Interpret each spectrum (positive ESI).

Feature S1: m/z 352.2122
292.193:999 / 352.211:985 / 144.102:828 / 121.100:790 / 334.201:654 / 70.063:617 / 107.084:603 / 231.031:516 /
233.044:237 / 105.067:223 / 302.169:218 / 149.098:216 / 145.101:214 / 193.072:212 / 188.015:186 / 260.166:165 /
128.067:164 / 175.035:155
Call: Best ion formula, uncertain: C19H30NO5+. Retention 2.9 min.
Peak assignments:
352.211 C19H30NO5+ (precursor)
334.201 C19H28NO4+ (loss of H2O)
292.193 C17H26NO3+ (loss of C2H4O2)
260.166 C16H22NO2+ (loss of C3H8O3)
145.101 C11H13+
144.102 C7H14NO2+
121.100 C9H13+
107.084 C8H11+

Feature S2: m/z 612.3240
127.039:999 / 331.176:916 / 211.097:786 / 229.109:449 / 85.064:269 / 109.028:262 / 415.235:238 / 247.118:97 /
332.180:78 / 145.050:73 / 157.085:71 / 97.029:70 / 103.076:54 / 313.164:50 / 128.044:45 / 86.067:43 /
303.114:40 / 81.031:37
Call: Best ion formula, uncertain: C27H50NO14+. Likely class: Saccharolipids. Retention 3.2 min.
Peak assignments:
415.235 C21H35O8+
331.176 C16H27O7+
313.164 C16H25O6+
247.118 C11H19O6+
229.109 C11H17O5+
211.097 C11H15O4+
157.085 C8H13O3+
145.050 C6H9O4+
127.039 C6H7O3+
109.028 C6H5O2+
103.076 C5H11O2+
97.029 C5H5O2+
85.064 C5H9O+
Candidates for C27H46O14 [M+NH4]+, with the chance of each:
0.14 CC(C)CC(=O)OCC1OC(OC2(CO)OC(CO)C(OC(=O)CC(C)C)C2OC(=O)CC(C)C)C(O)C(O)C1O
0.10 CCC(C)C(=O)OC1C(O)C(OC2(CO)OC(CO)C(O)C2OC(=O)CC(C)C)OC(CO)C1OC(=O)CC(C)C
0.04 CC(C)CC(=O)OC1C(O)C(CO)OC(OC2(CO)OC(CO)C(OC(=O)CC(C)C)C2OC(=O)CC(C)C)C1O
0.04 O-acyl sugar AS3, CCC(C)C(=O)OC1C(CO)OC(OC2(CO)OC(CO)C(O)C2O)C(OC(=O)C(C)CC)C1OC(=O)C(C)CC
0.03 CC(C)CC(=O)OC1C(CO)OC(OC2(CO)OC(CO)C(O)C2O)C(OC(=O)CC(C)C)C1OC(=O)CC(C)C
0.65 other

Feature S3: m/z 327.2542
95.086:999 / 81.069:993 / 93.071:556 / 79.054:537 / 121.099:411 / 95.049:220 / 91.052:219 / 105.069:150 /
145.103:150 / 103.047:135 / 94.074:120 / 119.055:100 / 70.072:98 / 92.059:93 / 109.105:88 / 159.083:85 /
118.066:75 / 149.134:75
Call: C19H35O4+; most likely C19H34O4 as [M+H]+. No structure assigned. Likely class: Fatty Acyls. Retention 3.8 min.
Peak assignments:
149.134 C11H17+
145.103 C11H13+
105.069 C8H9+
95.086 C7H11+
95.049 C6H7O+
93.071 C7H9+
91.052 C7H7+
81.069 C6H9+
79.054 C6H7+
Candidates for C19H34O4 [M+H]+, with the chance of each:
0.30 Avocadyne Acetate, C#CCCCCCCCCCCCC(O)CC(O)COC(C)=O
0.05 1,2-dihydroxyheptadec-16-yn-4-yl acetate, C#CCCCCCCCCCCCC(CC(O)CO)OC(C)=O
0.65 other

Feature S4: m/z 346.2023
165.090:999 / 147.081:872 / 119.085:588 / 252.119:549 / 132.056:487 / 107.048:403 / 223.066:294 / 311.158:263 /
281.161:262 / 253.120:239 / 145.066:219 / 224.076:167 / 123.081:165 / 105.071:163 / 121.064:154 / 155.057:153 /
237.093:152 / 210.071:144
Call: Best ion formula, uncertain: C20H28NO4+. Retention 2.3 min.
Peak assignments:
165.090 C10H13O2+
147.081 C10H11O+
145.066 C10H9O+
123.081 C8H11O+
121.064 C8H9O+
119.085 C9H11+
107.048 C7H7O+
105.071 C8H9+

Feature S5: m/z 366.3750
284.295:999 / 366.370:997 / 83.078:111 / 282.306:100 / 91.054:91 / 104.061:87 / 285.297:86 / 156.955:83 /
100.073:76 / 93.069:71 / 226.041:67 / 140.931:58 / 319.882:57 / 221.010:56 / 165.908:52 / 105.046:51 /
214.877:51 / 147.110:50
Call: Best ion formula, uncertain: C24H48NO+. Retention 5.6 min.
Peak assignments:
366.370 C24H48NO+ (precursor)
284.295 C18H38NO+ (loss of C6H10)
93.069 C7H9+
91.054 C7H7+

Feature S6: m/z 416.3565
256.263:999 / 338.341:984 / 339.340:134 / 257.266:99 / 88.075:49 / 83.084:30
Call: Best ion formula, uncertain: C27H46NO2+. A better scan would help confirm this. Retention 5.2 min.

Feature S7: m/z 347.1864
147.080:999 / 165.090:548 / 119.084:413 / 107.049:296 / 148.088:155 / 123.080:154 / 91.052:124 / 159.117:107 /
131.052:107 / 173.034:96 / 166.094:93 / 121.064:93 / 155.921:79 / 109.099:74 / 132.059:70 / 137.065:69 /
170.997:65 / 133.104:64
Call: Best ion formula, uncertain: C20H27O5+. Retention 3.1 min.
Peak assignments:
165.090 C10H13O2+
159.117 C12H15+
147.080 C10H11O+
123.080 C8H11O+
121.064 C8H9O+
119.084 C9H11+
109.099 C8H13+
107.049 C7H7O+

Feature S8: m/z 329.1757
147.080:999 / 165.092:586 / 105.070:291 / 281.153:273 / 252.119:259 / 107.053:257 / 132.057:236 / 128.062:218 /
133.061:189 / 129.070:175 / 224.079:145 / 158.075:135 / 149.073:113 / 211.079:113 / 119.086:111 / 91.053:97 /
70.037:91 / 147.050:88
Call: Best ion formula, uncertain: C20H25O4+. Retention 2.3 min.
Peak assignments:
281.153 C19H21O2+ (loss of CH4O2)
165.092 C10H13O2+
147.080 C10H11O+
129.070 C10H9+
119.086 C9H11+
105.070 C8H9+
91.053 C7H7+

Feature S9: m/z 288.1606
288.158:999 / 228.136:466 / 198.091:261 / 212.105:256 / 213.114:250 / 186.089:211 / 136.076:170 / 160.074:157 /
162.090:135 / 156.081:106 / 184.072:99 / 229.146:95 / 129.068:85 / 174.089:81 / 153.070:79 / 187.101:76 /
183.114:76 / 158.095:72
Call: Best ion formula, uncertain: C17H22NO3+. Retention 3.0 min.
Peak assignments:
288.158 C17H22NO3+ (precursor)
228.136 C15H18NO+ (loss of C2H4O2)
212.105 C14H14NO+ (loss of C3H8O2)
198.091 C13H12NO+ (loss of C4H10O2)
162.090 C10H12NO+
160.074 C10H10NO+
156.081 C11H10N+
153.070 C12H9+
136.076 C8H10NO+

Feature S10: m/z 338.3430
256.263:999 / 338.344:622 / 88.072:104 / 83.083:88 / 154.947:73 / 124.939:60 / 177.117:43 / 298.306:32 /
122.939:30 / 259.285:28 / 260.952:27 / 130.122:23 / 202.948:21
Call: Best ion formula, uncertain: C22H44NO+. A better scan would help confirm this. Retention 5.2 min.
Peak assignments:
338.344 C22H44NO+ (precursor)
256.263 C16H34NO+ (loss of C6H10)
Candidates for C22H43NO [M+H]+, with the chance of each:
0.25 N-cyclohexylhexadecanamide, CCCCCCCCCCCCCCCC(=O)NC1CCCCC1
0.75 other

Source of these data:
Acquired on: Maxis II HD Bruker q-TOF
Sample metadata: material: 3-methyl-3,4-dihydro-1H-isochromen-8-ol; run type: standard
Project: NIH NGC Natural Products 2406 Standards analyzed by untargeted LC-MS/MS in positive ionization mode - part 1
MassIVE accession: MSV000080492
